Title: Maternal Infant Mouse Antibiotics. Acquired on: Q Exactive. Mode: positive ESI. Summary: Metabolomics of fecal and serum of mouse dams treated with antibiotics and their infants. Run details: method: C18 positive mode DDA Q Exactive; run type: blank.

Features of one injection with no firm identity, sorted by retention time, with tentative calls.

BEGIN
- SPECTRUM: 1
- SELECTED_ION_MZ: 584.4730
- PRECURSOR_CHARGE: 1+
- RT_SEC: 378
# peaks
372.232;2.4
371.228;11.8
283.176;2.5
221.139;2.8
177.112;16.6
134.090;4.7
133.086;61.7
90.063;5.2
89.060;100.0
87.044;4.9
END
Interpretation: Tentatively CCCCCCCCCCCCCCOCCOCCOCCOCCOCCOCCOCCOCCO or a related isomer (C30H62O9, [M+NH4]+). Class: Organooxygen compounds. (p = 0.59).
Assigned peaks: 87.044 C4H7O2+ | 89.060 C4H9O2+ | 133.086 C6H13O3+ | 177.112 C8H17O4+ | 371.228 C16H35O9+
Structure candidates for C30H62O9 [M+NH4]+, most likely first: CCCCCCCCCCCCCCOCCOCCOCCOCCOCCOCCOCCOCCO: 0.59 | not listed: 0.41

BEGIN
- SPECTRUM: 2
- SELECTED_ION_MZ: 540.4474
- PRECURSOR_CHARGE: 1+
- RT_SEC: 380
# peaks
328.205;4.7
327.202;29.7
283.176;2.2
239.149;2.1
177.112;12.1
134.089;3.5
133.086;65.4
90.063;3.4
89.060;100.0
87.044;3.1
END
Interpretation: Tentatively CCCCCCCCCCCCCCOCCOCCOCCOCCOCCOCCOCCO or a related isomer (C28H58O8, [M+NH4]+). (p = 0.61).
Assigned peaks: 327.202 C14H31O8+
Structure candidates for C28H58O8 [M+NH4]+, most likely first: CCCCCCCCCCCCCCOCCOCCOCCOCCOCCOCCOCCO: 0.61 | not listed: 0.39

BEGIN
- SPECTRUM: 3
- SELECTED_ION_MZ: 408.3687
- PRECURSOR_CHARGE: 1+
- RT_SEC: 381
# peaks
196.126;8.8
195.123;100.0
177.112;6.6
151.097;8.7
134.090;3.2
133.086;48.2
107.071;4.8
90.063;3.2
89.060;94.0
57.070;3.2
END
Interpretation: Tentatively 2-[2-[2-(2-tetradecoxyethoxy)ethoxy]ethoxy]ethanol, CCCCCCCCCCCCCCOCCOCCOCCOCCO or a related isomer (C22H46O5, [M+NH4]+). Class: Organooxygen compounds. (p = 0.64).
Assigned peaks: 107.071 C4H11O3+ | 151.097 C6H15O4+ | 195.123 C8H19O5+
Structure candidates for C22H46O5 [M+NH4]+, most likely first: 2-[2-[2-(2-tetradecoxyethoxy)ethoxy]ethoxy]ethanol, CCCCCCCCCCCCCCOCCOCCOCCOCCO: 0.64 | not listed: 0.36

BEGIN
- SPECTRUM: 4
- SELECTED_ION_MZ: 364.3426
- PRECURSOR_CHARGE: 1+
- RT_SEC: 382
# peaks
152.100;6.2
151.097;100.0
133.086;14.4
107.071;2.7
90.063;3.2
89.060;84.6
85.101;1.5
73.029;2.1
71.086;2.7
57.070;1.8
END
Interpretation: Tentatively 2-[2-(2-tetradecoxyethoxy)ethoxy]ethanol, CCCCCCCCCCCCCCOCCOCCOCCO or a related isomer (C20H42O4, [M+NH4]+). (p = 0.59).
Assigned peaks: 151.097 C6H15O4+
Structure candidates for C20H42O4 [M+NH4]+, most likely first: 2-[2-(2-tetradecoxyethoxy)ethoxy]ethanol, CCCCCCCCCCCCCCOCCOCCOCCO: 0.59 | not listed: 0.41

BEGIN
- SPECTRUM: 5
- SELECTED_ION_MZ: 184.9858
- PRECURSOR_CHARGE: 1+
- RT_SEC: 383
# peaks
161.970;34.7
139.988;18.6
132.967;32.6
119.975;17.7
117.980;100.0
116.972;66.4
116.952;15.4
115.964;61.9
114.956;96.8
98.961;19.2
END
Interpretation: Likely inorganic or metal-containing ion. (p = 0.80)

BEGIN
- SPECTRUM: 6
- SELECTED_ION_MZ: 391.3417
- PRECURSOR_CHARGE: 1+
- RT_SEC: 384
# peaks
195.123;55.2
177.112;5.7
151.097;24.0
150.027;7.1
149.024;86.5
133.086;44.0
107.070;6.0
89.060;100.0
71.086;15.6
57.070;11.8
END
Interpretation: Tentatively 2-[2-[2-(2-tetradecoxyethoxy)ethoxy]ethoxy]ethanol, CCCCCCCCCCCCCCOCCOCCOCCOCCO or a related isomer (C22H46O5, [M+H]+). (p = 0.65).
Assigned peaks: 57.070 C4H9+ | 71.086 C5H11+ | 107.070 C4H11O3+ | 151.097 C6H15O4+ | 195.123 C8H19O5+
Structure candidates for C22H46O5 [M+H]+, most likely first: 2-[2-[2-(2-tetradecoxyethoxy)ethoxy]ethoxy]ethanol, CCCCCCCCCCCCCCOCCOCCOCCOCCO: 0.65 | not listed: 0.35

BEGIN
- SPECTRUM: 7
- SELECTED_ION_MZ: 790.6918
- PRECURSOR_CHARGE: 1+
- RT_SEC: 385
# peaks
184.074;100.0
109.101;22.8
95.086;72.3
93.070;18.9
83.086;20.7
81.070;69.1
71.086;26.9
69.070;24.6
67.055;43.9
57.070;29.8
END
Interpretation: By mass alone: 109.101 C8H13+, 95.086 C7H11+, 93.070 C7H9+, 83.086 C6H11+, 81.070 C6H9+, 71.086 C5H11+, 69.070 C5H9+, 67.055 C5H7+, 57.070 C4H9+.

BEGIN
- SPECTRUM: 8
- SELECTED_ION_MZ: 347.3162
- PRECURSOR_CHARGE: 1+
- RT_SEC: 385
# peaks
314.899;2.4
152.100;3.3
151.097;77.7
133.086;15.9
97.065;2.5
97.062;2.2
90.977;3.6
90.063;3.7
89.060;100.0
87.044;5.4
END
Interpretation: Likely 2-[2-(2-tetradecoxyethoxy)ethoxy]ethanol, CCCCCCCCCCCCCCOCCOCCOCCO or a close isomer (C20H42O4, [M+H]+). (p = 0.73).
Assigned peaks: 87.044 C4H7O2+ | 151.097 C6H15O4+
Structure candidates for C20H42O4 [M+H]+, most likely first: 2-[2-(2-tetradecoxyethoxy)ethoxy]ethanol, CCCCCCCCCCCCCCOCCOCCOCCO: 0.73 | not listed: 0.27

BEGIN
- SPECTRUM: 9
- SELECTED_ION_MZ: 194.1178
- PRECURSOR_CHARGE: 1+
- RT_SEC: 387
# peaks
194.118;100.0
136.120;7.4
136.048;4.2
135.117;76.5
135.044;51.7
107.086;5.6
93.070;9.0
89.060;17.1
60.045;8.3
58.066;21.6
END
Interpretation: Tentative composition C11H16NO2+. (p = 0.80).
Assigned peaks: 58.066 C3H8N+ | 60.045 C2H6NO+ | 93.070 C7H9+ | 107.086 C8H11+ (C3H5NO2 lost) | 135.044 C8H7O2+ (C3H9N lost) | 135.117 C10H15+ (CHNO2 lost) | 194.118 C11H16NO2+ precursor
Structure candidates, most likely first: (3-carboxyphenyl)methyl-trimethylazanium, C[N+](C)(C)Cc1cccc(C(=O)O)c1 as [M]+: 0.30 | (4-carboxyphenyl)methyl-trimethylazanium, C[N+](C)(C)Cc1ccc(C(=O)O)cc1 as [M]+: 0.17 | 1,3-Benzodioxolylbutanamine, CCC(N)Cc1ccc2c(c1)OCO2 as [M+H]+: 0.07 | not listed: 0.46

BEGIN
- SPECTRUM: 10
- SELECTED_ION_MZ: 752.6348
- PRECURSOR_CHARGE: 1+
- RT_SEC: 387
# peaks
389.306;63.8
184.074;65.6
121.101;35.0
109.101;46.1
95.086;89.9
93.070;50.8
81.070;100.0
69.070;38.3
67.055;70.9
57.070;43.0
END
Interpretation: By mass alone: 121.101 C9H13+, 109.101 C8H13+, 95.086 C7H11+, 93.070 C7H9+, 81.070 C6H9+, 69.070 C5H9+, 67.055 C5H7+, 57.070 C4H9+.

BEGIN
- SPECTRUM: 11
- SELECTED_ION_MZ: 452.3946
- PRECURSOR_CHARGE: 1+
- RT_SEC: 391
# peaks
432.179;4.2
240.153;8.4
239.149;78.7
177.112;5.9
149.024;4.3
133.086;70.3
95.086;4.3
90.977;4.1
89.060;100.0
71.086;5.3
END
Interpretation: Likely CCCCCCCCCCCCCCOCCOCCOCCOCCOCCO or a close isomer (C24H50O6, [M+NH4]+). Class: Organooxygen compounds. (p = 0.73).
Assigned peaks: 71.086 C5H11+ | 95.086 C7H11+ | 239.149 C10H23O6+
Structure candidates for C24H50O6 [M+NH4]+, most likely first: CCCCCCCCCCCCCCOCCOCCOCCOCCOCCO: 0.73 | not listed: 0.27

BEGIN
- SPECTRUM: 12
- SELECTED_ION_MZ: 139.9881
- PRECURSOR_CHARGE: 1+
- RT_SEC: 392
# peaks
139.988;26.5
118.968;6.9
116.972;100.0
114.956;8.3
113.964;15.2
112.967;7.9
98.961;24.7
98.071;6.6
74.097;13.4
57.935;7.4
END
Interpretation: Likely inorganic or metal-containing ion. (p = 0.80)

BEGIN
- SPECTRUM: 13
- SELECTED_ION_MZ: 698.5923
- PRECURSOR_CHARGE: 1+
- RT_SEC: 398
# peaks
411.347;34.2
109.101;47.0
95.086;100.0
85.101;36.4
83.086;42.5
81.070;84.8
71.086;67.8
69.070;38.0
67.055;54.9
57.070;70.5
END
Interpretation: Tentative composition C41H80NO7+.
Assigned peaks: 57.070 C4H9+ | 67.055 C5H7+ | 69.070 C5H9+ | 71.086 C5H11+ | 81.070 C6H9+ | 83.086 C6H11+ | 85.101 C6H13+ | 95.086 C7H11+ | 109.101 C8H13+ | 411.347 C25H47O4+

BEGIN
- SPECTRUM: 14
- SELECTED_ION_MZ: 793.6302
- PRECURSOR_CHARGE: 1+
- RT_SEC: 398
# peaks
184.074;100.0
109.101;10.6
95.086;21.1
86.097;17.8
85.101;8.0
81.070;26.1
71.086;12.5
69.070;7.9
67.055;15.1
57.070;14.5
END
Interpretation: By mass alone: 109.101 C8H13+, 95.086 C7H11+, 86.097 C5H12N+, 85.101 C6H13+, 81.070 C6H9+, 71.086 C5H11+, 69.070 C5H9+, 67.055 C5H7+, 57.070 C4H9+.

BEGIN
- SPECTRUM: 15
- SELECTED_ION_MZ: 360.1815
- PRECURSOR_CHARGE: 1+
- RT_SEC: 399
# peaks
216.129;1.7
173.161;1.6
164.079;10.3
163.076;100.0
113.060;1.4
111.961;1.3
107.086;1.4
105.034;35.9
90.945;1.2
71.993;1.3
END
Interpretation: Tentatively Di(propylene glycol) dibenzoate, CC(COCC(C)OC(=O)c1ccccc1)OC(=O)c1ccccc1 (C20H22O5, [M+NH4]+). (p = 0.63).
Assigned peaks: 105.034 C7H5O+ | 163.076 C10H11O2+
Structure candidates for C20H22O5 [M+NH4]+, most likely first: Di(propylene glycol) dibenzoate, CC(COCC(C)OC(=O)c1ccccc1)OC(=O)c1ccccc1: 0.63 | 2-(2-benzoyloxypropoxy)propyl benzoate, CC(COC(=O)c1ccccc1)OCC(C)OC(=O)c1ccccc1: 0.14 | 2-(1-benzoyloxypropan-2-yloxy)propyl benzoate, CC(COC(=O)c1ccccc1)OC(C)COC(=O)c1ccccc1: 0.06 | 3-(3-benzoyloxypropoxy)propyl benzoate, O=C(OCCCOCCCOC(=O)c1ccccc1)c1ccccc1: 0.04 | not listed: 0.13

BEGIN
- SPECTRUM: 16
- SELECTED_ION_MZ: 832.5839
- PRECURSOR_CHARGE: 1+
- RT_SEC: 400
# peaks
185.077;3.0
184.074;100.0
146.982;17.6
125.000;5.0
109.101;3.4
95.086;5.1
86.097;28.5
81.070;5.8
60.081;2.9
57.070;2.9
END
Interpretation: Tentative composition C46H84NNaO8P+. (p = 0.81).
Assigned peaks: 81.070 C6H9+ | 86.097 C5H12N+ | 95.086 C7H11+ | 146.982 C2H5NaO4P+

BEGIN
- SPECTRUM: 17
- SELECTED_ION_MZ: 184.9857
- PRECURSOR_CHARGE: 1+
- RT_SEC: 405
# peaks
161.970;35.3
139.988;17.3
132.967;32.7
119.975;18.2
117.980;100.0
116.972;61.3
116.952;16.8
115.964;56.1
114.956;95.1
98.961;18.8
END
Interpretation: Likely inorganic or metal-containing ion. (p = 0.80)

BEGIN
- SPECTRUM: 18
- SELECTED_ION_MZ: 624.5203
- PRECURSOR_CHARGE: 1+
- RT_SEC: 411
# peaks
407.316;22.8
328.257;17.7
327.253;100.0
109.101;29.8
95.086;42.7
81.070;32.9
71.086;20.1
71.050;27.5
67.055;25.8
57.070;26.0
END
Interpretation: Tentative composition C37H70NO6+.
Assigned peaks: 57.070 C4H9+ | 67.055 C5H7+ | 71.050 C4H7O+ | 71.086 C5H11+ | 81.070 C6H9+ | 95.086 C7H11+ | 109.101 C8H13+ | 327.253 C19H35O4+ | 407.316 C25H43O4+

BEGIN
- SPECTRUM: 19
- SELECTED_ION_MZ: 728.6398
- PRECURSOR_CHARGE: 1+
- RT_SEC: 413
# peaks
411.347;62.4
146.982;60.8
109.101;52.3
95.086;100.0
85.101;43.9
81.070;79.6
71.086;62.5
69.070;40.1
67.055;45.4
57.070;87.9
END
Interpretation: Tentative composition C43H86NO7+. Another ion of the same compound would help confirm this. (p = 0.68).
Assigned peaks: 57.070 C4H9+ | 67.055 C5H7+ | 69.070 C5H9+ | 71.086 C5H11+ | 81.070 C6H9+ | 85.101 C6H13+ | 95.086 C7H11+ | 109.101 C8H13+ | 411.347 C25H47O4+

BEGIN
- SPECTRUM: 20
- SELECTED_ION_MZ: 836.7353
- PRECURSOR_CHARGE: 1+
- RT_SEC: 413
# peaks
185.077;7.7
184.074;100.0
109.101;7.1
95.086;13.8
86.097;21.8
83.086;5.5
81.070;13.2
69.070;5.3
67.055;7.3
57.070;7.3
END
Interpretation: By mass alone: 109.101 C8H13+, 95.086 C7H11+, 86.097 C5H12N+, 83.086 C6H11+, 81.070 C6H9+, 69.070 C5H9+, 67.055 C5H7+, 57.070 C4H9+.

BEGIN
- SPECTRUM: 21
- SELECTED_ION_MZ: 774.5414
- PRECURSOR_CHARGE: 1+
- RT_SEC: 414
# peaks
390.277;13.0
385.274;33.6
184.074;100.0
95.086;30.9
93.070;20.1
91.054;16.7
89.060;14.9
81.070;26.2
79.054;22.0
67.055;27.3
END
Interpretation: Tentative composition C45H77NO7P+. (p = 0.80).
Assigned peaks: 67.055 C5H7+ | 79.054 C6H7+ | 81.070 C6H9+ | 91.054 C7H7+ | 93.070 C7H9+ | 95.086 C7H11+ | 184.074 C5H15NO4P+ | 390.277 C20H41NO4P+

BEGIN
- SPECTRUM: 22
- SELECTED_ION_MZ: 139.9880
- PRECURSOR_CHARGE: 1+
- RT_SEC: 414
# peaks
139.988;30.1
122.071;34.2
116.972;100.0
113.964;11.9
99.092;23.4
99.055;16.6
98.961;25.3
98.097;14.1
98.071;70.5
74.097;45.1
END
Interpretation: Likely inorganic or metal-containing ion. A better scan would help confirm this. (p = 0.78)

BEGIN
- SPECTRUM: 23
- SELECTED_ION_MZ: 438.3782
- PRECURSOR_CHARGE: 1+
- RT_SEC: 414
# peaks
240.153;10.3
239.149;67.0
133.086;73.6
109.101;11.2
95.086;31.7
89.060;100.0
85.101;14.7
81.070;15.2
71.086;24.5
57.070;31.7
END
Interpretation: Likely formula C23H48O6 ([M+NH4]+, ion C23H52NO6+). (p = 0.86).
Assigned peaks: 57.070 C4H9+ | 71.086 C5H11+ | 81.070 C6H9+ | 85.101 C6H13+ | 95.086 C7H11+ | 109.101 C8H13+ | 239.149 C10H23O6+
Structure candidates for C23H48O6 [M+NH4]+, most likely first: 2-[2-[2-[2-(2-tridecoxyethoxy)ethoxy]ethoxy]ethoxy]ethanol, CCCCCCCCCCCCCOCCOCCOCCOCCOCCO: 0.13 | CCCCCCCCCCCC(C)OCCOCCOCCOCCOCCO (in silico): 0.08 | CCCCCCCC(CCCCC)OCCOCCOCCOCCOCCO: 0.03 | not listed: 0.76

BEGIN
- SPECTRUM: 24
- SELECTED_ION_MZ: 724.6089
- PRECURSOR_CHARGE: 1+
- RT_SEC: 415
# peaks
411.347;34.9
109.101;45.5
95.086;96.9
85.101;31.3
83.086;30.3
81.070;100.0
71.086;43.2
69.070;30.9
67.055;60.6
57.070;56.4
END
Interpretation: Tentative composition C43H82NO7+.
Assigned peaks: 57.070 C4H9+ | 67.055 C5H7+ | 69.070 C5H9+ | 71.086 C5H11+ | 81.070 C6H9+ | 83.086 C6H11+ | 85.101 C6H13+ | 95.086 C7H11+ | 109.101 C8H13+ | 411.347 C25H47O4+

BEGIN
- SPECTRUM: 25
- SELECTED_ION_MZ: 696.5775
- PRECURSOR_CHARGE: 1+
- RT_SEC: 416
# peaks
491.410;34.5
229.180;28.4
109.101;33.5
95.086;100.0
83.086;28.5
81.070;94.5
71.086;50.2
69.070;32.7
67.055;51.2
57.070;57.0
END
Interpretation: Tentative composition C41H78NO7+.
Assigned peaks: 57.070 C4H9+ | 67.055 C5H7+ | 69.070 C5H9+ | 71.086 C5H11+ | 81.070 C6H9+ | 83.086 C6H11+ | 95.086 C7H11+ | 109.101 C8H13+ | 229.180 C13H25O3+ | 491.410 C31H55O4+

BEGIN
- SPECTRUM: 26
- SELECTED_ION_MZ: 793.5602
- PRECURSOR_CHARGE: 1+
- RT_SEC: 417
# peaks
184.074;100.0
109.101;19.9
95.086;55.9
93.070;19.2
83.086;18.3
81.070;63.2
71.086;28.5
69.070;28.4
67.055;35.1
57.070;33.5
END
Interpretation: Tentative composition C45H79NO8P+.

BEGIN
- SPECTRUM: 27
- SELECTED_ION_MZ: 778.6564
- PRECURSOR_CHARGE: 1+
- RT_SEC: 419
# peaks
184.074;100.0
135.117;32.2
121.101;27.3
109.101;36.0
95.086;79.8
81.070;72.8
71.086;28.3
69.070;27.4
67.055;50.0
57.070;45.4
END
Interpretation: By mass alone: 135.117 C10H15+, 121.101 C9H13+, 109.101 C8H13+, 95.086 C7H11+, 81.070 C6H9+, 71.086 C5H11+, 69.070 C5H9+, 67.055 C5H7+, 57.070 C4H9+.

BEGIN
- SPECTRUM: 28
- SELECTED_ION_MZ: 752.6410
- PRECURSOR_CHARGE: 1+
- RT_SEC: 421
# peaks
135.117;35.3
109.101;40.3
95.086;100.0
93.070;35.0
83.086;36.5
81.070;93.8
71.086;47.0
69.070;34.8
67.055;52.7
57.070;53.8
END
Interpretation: Tentative composition C45H86NO7+.
Assigned peaks: 57.070 C4H9+ | 67.055 C5H7+ | 69.070 C5H9+ | 71.086 C5H11+ | 81.070 C6H9+ | 83.086 C6H11+ | 93.070 C7H9+ | 95.086 C7H11+ | 109.101 C8H13+ | 135.117 C10H15+

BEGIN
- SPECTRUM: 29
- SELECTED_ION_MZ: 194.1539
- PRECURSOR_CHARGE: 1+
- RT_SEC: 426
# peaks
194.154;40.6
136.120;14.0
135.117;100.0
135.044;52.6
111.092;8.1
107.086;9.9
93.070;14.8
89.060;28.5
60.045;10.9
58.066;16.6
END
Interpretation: Likely formula C12H19NO ([M+H]+, ion C12H20NO+). A better scan would help confirm this. (p = 0.83).
Assigned peaks: 58.066 C3H8N+ | 60.045 C2H6NO+ | 93.070 C7H9+ | 107.086 C8H11+ (C4H9NO lost) | 135.117 C10H15+ (C2H5NO lost) | 194.154 C12H20NO+ precursor

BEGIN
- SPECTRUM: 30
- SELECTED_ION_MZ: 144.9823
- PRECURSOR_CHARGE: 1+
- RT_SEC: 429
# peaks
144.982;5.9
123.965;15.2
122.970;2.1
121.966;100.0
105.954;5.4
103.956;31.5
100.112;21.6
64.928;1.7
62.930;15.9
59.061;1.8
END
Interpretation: Likely inorganic or metal-containing ion. (p = 0.80)
